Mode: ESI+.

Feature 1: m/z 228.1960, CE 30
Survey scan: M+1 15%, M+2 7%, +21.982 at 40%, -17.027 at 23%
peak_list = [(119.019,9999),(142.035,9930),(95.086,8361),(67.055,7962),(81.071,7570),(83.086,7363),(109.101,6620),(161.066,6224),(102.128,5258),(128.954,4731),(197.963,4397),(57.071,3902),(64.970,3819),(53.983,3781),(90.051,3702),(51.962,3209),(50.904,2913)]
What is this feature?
Ion formula probably C13H26NO2+. Elutes at 224 s.

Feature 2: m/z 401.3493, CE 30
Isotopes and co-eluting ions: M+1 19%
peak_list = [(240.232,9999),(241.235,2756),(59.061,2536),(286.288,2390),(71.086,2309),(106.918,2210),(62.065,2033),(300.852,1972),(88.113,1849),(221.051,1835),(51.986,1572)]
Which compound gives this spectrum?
Low-mass fragments fit 88.113 C5H14N+, 71.086 C5H11+, 59.061 C2H7N2+. No formula scored well. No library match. Elutes at 225 s.

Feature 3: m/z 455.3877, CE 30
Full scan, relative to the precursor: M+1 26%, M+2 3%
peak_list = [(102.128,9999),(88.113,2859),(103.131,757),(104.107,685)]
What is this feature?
Low-mass fragments fit 104.107 C5H14NO+, 102.128 C6H16N+, 88.113 C5H14N+. No formula scored well. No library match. Elutes at 226 s.

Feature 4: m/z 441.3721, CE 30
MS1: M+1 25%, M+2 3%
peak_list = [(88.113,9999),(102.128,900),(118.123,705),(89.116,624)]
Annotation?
Low-mass fragments fit 118.123 C6H16NO+, 102.128 C6H16N+, 88.113 C5H14N+. No formula scored well. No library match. Elutes at 226 s.

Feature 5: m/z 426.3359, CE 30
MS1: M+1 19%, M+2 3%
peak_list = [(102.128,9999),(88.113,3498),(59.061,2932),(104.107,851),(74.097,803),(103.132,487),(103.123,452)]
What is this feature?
Tentative formulas, best first: C28H44NO2+ (52% of fragment height). Assuming C28H44NO2+: fragments: 104.107 C5H14NO+, 102.128 C6H16N+, 88.113 C5H14N+, 74.097 C4H12N+. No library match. Elutes at 226 s.

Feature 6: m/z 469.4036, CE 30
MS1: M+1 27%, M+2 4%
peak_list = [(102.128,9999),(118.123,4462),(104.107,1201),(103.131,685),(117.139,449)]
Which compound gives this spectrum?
Low-mass fragments fit 118.123 C6H16NO+, 104.107 C5H14NO+, 102.128 C6H16N+. No formula scored well. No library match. Elutes at 227 s.

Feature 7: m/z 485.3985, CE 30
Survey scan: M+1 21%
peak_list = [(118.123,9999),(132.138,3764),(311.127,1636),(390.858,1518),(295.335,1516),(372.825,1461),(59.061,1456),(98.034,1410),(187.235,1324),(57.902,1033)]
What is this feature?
Low-mass fragments fit 132.138 C7H18NO+, 118.123 C6H16NO+. No formula scored well. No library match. Elutes at 228 s.

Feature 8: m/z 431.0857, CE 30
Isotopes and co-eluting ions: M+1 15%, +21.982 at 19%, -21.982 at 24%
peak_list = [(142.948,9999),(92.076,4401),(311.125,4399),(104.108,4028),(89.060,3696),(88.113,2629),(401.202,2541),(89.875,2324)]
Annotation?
Low-mass fragments fit 104.108 C5H14NO+, 89.060 C4H9O2+, 88.113 C5H14N+. Commonly read as 104.108 (choline), 89.060 (polyethylene glycol unit), though other structures fit. No formula scored well. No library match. Elutes at 228 s.

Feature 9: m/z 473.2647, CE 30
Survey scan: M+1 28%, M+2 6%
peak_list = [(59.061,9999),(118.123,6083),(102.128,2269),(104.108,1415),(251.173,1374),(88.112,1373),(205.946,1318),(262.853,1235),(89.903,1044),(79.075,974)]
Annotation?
Low-mass fragments fit 118.123 C6H16NO+, 104.108 C5H14NO+, 102.128 C6H16N+, 88.112 C5H14N+. No formula scored well. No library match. Elutes at 228 s.

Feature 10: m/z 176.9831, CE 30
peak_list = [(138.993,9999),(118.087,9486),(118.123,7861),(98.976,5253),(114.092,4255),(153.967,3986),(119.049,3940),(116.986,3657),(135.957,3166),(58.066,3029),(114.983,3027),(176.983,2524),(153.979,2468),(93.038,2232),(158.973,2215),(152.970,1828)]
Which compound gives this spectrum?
No formula scored well. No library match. The spectrum may be mixed. Elutes at 228 s.

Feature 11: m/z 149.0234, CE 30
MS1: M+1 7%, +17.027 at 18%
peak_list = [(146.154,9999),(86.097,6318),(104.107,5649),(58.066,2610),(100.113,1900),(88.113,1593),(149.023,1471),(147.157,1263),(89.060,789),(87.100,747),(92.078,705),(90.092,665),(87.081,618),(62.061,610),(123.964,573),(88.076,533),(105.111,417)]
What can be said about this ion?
No formula scored well. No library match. Elutes at 228 s.

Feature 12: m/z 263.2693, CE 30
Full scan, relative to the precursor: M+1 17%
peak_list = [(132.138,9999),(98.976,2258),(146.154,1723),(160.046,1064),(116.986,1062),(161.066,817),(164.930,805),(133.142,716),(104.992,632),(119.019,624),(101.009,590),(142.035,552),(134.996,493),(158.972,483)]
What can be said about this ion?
Ion C14H35N2O2+, likely [2M+H]+ of C7H17NO; structure open. Likely class: Organonitrogen compounds. Another ion of the same compound would help confirm this. Elutes at 230 s.
Peak formulas, by exact mass: m/z 132.138 C7H18NO+; m/z 146.154 C8H20NO+

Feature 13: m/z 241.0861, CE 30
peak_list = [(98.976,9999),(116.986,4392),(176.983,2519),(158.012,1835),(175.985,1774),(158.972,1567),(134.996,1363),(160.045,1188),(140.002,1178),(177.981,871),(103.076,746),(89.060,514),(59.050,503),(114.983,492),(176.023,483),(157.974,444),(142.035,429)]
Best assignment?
Low-mass fragments fit 103.076 C5H11O2+, 89.060 C4H9O2+, 59.050 C3H7O+. No formula scored well. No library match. The spectrum may be mixed. Elutes at 231 s.

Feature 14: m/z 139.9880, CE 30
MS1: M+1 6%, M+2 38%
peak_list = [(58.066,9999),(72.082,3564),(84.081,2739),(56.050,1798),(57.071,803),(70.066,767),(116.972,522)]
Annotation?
No formula scored well. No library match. Elutes at 232 s.

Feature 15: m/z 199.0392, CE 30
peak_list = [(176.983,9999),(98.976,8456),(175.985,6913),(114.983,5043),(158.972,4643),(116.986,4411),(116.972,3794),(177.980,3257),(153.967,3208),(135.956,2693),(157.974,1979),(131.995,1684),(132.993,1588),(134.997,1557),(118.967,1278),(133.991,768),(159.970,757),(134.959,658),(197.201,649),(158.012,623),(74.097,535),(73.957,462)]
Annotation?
Likely inorganic or metal-containing ion. The spectrum may be mixed. Elutes at 232 s.

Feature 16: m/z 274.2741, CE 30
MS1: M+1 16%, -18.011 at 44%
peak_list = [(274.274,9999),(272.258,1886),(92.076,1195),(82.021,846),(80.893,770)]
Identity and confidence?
Ion formula probably C16H36NO2+. Elutes at 233 s.

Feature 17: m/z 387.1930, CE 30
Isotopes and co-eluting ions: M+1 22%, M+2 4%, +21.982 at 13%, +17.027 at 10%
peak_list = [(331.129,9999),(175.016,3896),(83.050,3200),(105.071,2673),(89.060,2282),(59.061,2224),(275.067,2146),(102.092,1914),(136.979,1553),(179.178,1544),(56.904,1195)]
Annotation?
Ion formula probably C21H27N2O5+. This scan alone may not settle the call. Elutes at 233 s.
Peak formulas, by exact mass: m/z 59.061 C2H7N2+; m/z 83.050 C5H7O+; m/z 102.092 C5H12NO+; m/z 105.071 C8H9+; m/z 275.067 C13H11N2O5+; m/z 331.129 C17H19N2O5+

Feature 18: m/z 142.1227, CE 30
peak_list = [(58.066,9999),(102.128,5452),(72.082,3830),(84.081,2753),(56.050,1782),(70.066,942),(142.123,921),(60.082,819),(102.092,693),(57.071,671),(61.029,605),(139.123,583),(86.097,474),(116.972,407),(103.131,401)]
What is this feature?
Ion C8H16NO+, likely [M+H]+ of C8H15NO; structure open. The spectrum may be mixed. Elutes at 233 s.
Peak formulas, by exact mass: m/z 56.050 C3H6N+; m/z 57.071 C4H9+; m/z 58.066 C3H8N+; m/z 60.082 C3H10N+; m/z 70.066 C4H8N+; m/z 72.082 C4H10N+; m/z 84.081 C5H10N+; m/z 86.097 C5H12N+; m/z 102.092 C5H12NO+; m/z 142.123 precursor

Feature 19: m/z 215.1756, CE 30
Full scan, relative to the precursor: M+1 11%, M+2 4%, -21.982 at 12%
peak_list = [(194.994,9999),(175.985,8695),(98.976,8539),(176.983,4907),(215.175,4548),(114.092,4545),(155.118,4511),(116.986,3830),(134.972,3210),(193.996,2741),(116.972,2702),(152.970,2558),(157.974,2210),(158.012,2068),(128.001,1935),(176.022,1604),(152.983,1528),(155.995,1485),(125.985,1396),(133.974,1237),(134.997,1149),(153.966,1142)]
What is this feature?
Ion formula probably C11H23N2O2+. This spectrum alone may not be enough to confirm it. Some main peaks are unassigned, so the spectrum may be mixed. Elutes at 235 s.

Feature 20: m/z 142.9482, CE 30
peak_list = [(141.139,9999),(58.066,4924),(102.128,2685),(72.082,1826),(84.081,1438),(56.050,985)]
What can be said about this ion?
No formula scored well. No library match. The spectrum may be mixed. Elutes at 238 s.

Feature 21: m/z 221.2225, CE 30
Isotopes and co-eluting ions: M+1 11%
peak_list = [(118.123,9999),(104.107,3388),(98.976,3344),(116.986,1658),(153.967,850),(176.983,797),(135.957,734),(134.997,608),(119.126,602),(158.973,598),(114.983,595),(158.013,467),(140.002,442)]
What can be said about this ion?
Low-mass fragments fit 118.123 C6H16NO+, 104.107 C5H14NO+. Commonly read as 104.107 (choline), though other structures fit. No formula scored well. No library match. Elutes at 239 s.

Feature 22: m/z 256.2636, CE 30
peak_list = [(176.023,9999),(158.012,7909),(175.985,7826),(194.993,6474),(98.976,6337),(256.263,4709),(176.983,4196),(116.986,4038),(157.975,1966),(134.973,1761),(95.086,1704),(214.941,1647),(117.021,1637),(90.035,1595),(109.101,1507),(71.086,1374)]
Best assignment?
Ion formula probably C16H34NO+. Another ion of the same compound would help confirm this. Some main peaks are unassigned, so the spectrum may be mixed. The spectrum may be mixed. Elutes at 239 s.

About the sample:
Species: Homo sapiens
Mass spectrometer: Thermo Q Exactive Orbitrap
Strain: mobilized peripheral blood CD34+ cells
Material: cultured cells
This injection: group: mPB-CD34+; chromatography: Reversed phase; ACQUITY UPLC HSS T3 (150 x 2.1mm,1.8um)
Title: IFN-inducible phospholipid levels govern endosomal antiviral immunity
